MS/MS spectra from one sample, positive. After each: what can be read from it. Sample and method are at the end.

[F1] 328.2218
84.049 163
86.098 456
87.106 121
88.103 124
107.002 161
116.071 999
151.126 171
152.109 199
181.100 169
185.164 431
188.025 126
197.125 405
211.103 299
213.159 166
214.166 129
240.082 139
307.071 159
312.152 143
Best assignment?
Ion C16H30N3O4+, likely [M+H]+ of C16H29N3O4; structure open. This scan alone may not settle the call. Estimated probability 0.78. RT 1.5 min.
Assigned peaks: 86.098 C5H12N+ | 116.071 C5H10NO2+ | 152.109 C9H14NO+ (loss of C7H16N2O3) | 181.100 C14H13+ (loss of C2H17N3O4) | 185.164 C10H21N2O+ (loss of C6H9NO3) | 213.159 C11H21N2O2+ (loss of C5H9NO2)
Chance of each structure for C16H29N3O4 [M+H]+: Ile-Val-Pro, CCC(C)C(N)C(=O)NC(C(=O)N1CCCC1C(=O)O)C(C)C: 13% | Val-Ile-Pro, CCC(C)C(NC(=O)C(N)C(C)C)C(=O)N1CCCC1C(=O)O: 13% | Leu-Val-Pro, CC(C)CC(N)C(=O)NC(C(=O)N1CCCC1C(=O)O)C(C)C: 13% | Val-Leu-Pro, CC(C)CC(NC(=O)C(N)C(C)C)C(=O)N1CCCC1C(=O)O: 8% | not listed: 53%

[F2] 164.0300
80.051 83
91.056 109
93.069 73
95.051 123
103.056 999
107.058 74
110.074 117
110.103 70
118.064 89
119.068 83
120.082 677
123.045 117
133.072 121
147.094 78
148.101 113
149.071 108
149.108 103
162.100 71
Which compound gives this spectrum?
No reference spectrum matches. Formula: undetermined. RT 0.3 min.

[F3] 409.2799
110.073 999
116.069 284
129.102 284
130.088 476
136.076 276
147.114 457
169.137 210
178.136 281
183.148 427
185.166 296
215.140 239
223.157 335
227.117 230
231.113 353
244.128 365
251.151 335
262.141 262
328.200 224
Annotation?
Ion formula probably C21H37N4O4+. This ion alone may not settle the call. Estimated probability 0.84. RT 4.1 min.
Assigned peaks: 110.073 C5H8N3+ | 129.102 C6H13N2O+ | 130.088 C6H12NO2+ | 136.076 C8H10NO+ | 147.114 C6H15N2O2+ | 178.136 C10H16N3+ | 183.148 C10H19N2O+ | 185.166 C10H21N2O+ | 215.140 C10H19N2O3+ (loss of C11H18N2O) | 223.157 C11H19N4O+ (loss of C10H18O3) | 244.128 C10H18N3O4+ (loss of C11H19N) | 251.151 C12H19N4O2+ (loss of C9H18O2) | 328.200 C19H26N3O2+ (loss of C2H11NO2)

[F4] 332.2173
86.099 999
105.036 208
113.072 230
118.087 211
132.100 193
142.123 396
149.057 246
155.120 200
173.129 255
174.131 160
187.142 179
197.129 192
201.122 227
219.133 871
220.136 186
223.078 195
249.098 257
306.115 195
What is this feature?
The ion is C15H30N3O5+. This scan alone may not settle the call. RT 3.0 min.

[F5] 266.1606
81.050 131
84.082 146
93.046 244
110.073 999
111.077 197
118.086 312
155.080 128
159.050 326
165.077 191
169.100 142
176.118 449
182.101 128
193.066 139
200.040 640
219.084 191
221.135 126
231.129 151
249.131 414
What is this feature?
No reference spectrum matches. Formula: undetermined. Fragments with one fitting formula: 118.086 C5H12NO2+, 84.082 C5H10N+. RT 0.2 min.

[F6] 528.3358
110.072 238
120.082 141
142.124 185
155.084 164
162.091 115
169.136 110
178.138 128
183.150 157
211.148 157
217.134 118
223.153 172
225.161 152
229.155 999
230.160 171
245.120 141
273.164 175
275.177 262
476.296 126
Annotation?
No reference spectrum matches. Formula: undetermined. Fragments with one fitting formula: 120.082 C8H10N+. RT 5.4 min.

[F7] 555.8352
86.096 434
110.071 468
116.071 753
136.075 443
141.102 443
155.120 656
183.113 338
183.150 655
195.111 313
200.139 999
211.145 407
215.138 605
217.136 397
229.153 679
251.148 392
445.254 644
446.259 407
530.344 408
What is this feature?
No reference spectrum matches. Formula: undetermined. Fragments with one fitting formula: 116.071 C5H10NO2+, 86.096 C5H12N+. Commonly read as 86.096 (leucine or isoleucine immonium), though other structures fit. RT 5.3 min.

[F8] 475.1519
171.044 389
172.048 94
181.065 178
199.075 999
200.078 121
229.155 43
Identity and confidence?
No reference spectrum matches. Formula: undetermined. RT 5.6 min.

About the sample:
Instrument: maxis
Preparation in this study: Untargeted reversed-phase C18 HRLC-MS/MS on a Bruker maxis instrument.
This injection: medium: CA-MHB; run type: medium control
Project: UCSD U01 iARM Preliminary Metabolomics Untargeted RP-C18
